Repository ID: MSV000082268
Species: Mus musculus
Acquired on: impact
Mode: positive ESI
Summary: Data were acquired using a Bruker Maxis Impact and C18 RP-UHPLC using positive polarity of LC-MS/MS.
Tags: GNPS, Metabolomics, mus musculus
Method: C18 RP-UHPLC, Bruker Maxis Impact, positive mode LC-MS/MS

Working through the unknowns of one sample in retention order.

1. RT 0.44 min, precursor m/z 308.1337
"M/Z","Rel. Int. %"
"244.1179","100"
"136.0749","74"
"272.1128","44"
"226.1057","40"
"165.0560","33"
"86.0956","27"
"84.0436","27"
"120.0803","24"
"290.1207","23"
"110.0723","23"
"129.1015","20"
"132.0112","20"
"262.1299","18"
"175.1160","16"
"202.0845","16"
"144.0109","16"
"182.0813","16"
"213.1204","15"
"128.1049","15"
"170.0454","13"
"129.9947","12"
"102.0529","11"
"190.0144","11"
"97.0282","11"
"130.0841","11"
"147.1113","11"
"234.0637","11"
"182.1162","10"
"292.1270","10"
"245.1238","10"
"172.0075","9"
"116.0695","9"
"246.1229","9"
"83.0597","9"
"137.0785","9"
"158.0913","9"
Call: Tentative composition C12H22NO8+.
Peaks:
- 272.1128: C12H18NO6+ (loss of 2 H2O)
- 244.1179: C11H18NO5+ (loss of CH2O2 + H2O)
- 226.1057: C11H16NO4+ (loss of CH6O4)
- 182.1162: C10H16NO2+
- 182.0813: C9H12NO3+
- 172.0075: C2H6NO8+
- 165.0560: C12H7N+•
- 136.0749: C8H10NO+
- 116.0695: C5H10NO2+
- 97.0282: C5H5O2+
- 86.0956: C5H12N+
- 84.0436: C4H6NO+

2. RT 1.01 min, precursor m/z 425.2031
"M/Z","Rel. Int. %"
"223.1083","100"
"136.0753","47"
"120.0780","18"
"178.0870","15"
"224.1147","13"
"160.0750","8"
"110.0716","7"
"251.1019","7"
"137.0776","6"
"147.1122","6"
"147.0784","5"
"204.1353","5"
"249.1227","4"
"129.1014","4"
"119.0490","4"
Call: Likely formula C19H28N4O7 ([M+H]+, ion C19H29N4O7+).

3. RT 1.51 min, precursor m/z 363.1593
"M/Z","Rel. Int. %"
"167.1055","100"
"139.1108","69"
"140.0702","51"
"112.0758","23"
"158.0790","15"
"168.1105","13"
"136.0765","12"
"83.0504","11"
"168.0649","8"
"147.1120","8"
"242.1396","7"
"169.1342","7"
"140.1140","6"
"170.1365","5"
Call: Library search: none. No formula scored well. Fragments with one fitting formula: 168.0649 C8H10NO3+, 147.1120 C6H15N2O2+, 140.0702 C7H10NO2+, 112.0758 C6H10NO+.

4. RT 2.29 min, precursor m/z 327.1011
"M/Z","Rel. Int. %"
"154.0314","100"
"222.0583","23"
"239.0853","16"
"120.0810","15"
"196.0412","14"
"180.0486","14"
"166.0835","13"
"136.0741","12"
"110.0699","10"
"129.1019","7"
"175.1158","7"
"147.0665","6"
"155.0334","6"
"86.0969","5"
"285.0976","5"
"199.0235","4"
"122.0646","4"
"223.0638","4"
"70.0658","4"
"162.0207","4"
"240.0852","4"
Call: Tentative composition C14H19N2O5S+.
Peaks:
- 240.0852: C11H14NO5+ (loss of C3H5NS)
- 239.0853: C11H15N2O2S+ (loss of C3H4O3)
- 222.0583: C11H12NO2S+
- 196.0412: C9H10NO2S+
- 154.0314: C7H8NOS+
- 86.0969: C5H12N+
- 70.0658: C4H8N+
Candidates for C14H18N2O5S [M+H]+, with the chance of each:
- 0.14 Tacapenem, CC(O)C1C(=O)N2C(C(=O)O)=C(SC3CNC(=O)C3)C(C)C12
- 0.11 COc1ccc(NC(C)=O)cc1SCC(NC(C)=O)C(=O)O (in silico)
- 0.75 other

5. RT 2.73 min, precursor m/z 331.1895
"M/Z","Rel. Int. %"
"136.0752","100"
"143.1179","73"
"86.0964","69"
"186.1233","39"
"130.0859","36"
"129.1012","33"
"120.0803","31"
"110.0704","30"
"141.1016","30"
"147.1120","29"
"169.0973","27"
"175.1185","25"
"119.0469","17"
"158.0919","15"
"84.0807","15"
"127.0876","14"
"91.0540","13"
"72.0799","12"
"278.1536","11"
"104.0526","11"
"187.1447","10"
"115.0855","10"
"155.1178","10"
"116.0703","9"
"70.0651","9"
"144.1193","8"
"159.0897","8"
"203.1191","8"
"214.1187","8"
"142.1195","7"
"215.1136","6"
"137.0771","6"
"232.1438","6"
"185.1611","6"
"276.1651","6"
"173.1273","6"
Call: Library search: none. No formula scored well. Fragments with one fitting formula: 158.0919 C6H12N3O2+, 155.1178 C8H15N2O+, 147.1120 C6H15N2O2+, 143.1179 C7H15N2O+, 141.1016 C7H13N2O+, 136.0752 C8H10NO+, 130.0859 C6H12NO2+, 116.0703 C5H10NO2+, 115.0855 C5H11N2O+, 110.0704 C5H8N3+, 91.0540 C7H7+, 86.0964 C5H12N+, 84.0807 C5H10N+, 72.0799 C4H10N+, 70.0651 C4H8N+. Commonly read as 136.0752 (tyrosine immonium), 110.0704 (histidine immonium), 86.0964 (leucine or isoleucine immonium), though other structures fit.

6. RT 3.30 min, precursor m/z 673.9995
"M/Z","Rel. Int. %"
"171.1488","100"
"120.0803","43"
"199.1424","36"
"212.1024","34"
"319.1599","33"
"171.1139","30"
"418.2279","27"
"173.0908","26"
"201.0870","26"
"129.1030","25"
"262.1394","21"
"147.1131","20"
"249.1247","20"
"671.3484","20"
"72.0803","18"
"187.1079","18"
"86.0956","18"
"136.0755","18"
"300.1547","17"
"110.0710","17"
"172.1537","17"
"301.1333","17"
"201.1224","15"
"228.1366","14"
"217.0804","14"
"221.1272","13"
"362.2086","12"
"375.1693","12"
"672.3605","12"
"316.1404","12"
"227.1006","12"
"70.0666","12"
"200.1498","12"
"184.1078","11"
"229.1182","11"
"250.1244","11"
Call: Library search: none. No formula scored well. Fragments with one fitting formula: 173.0908 C7H13N2O3+, 171.1488 C9H19N2O+, 136.0755 C8H10NO+, 110.0710 C5H8N3+, 86.0956 C5H12N+, 72.0803 C4H10N+. Commonly read as 136.0755 (tyrosine immonium), 110.0710 (histidine immonium), 86.0956 (leucine or isoleucine immonium), though other structures fit.

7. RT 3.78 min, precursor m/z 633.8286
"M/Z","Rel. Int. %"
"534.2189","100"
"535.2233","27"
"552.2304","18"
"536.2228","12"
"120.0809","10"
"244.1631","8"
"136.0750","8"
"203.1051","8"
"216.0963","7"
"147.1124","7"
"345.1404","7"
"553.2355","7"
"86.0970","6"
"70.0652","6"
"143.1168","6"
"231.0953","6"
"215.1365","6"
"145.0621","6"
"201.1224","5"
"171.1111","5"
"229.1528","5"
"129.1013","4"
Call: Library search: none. No formula scored well. Fragments with one fitting formula: 147.1124 C6H15N2O2+, 70.0652 C4H8N+.

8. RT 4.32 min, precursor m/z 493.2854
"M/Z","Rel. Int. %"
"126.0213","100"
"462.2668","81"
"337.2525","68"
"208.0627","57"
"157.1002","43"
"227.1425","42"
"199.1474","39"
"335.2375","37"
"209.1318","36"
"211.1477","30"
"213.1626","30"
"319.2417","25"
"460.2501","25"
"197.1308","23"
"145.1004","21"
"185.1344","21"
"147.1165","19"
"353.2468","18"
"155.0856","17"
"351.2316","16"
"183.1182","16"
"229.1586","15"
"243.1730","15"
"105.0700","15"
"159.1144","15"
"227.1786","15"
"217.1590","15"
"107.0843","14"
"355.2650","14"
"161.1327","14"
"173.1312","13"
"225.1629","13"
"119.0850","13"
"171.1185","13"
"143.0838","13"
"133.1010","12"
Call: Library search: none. Formula candidates: C33H37N2O2+ 0.27. Fragments with one fitting formula: 173.1312 C13H17+, 161.1327 C12H17+, 157.1002 C12H13+, 155.0856 C12H11+, 147.1165 C11H15+, 145.1004 C11H13+, 133.1010 C10H13+, 119.0850 C9H11+, 105.0700 C8H9+.

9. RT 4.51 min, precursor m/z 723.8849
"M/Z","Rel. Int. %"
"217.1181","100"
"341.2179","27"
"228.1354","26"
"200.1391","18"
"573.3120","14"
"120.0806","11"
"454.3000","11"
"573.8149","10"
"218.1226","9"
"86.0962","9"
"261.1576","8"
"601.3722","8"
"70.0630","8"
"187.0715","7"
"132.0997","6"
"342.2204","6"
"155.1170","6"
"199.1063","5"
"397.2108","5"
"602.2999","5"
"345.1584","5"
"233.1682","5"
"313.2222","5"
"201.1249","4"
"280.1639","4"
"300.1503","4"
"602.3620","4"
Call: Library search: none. No formula scored well. Fragments with one fitting formula: 86.0962 C5H12N+.

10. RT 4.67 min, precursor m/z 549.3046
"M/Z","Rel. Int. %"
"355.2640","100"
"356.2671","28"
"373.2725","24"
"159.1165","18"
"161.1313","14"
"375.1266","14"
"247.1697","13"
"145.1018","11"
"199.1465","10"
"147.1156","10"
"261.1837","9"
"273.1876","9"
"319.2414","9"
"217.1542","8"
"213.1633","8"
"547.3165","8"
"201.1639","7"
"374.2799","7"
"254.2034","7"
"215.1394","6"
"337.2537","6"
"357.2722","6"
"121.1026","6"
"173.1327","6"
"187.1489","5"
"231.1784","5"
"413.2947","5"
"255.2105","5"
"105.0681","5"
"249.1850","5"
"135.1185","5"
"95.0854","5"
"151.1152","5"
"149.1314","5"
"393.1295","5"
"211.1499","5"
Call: Tentative composition C30H45O9+.
